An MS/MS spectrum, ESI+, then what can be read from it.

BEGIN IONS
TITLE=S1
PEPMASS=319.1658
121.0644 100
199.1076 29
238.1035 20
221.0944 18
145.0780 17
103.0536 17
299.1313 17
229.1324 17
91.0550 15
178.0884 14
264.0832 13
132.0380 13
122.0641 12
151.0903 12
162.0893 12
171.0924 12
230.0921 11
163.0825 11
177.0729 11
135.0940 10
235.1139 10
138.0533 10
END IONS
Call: Ion formula probably C17H23N2O4+. Retention 2.3 min.
Peak formulas, by exact mass: m/z 91.0550 C7H7+; m/z 103.0536 C8H7+; m/z 121.0644 C8H9O+; m/z 171.0924 C11H11N2+; m/z 199.1076 C9H15N2O3+; m/z 221.0944 C16H13O+; m/z 229.1324 C14H17N2O+; m/z 230.0921 C14H14O3+•

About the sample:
Organism or sample type: Solanum tuberosum
Acquired on: maXis Impact
Material: potato tuber
Method: C18 reversed-phase, positive polarity, maXis Impact
Flesh color: Purple
Strain: All Blue
Treatment: Chips
Project: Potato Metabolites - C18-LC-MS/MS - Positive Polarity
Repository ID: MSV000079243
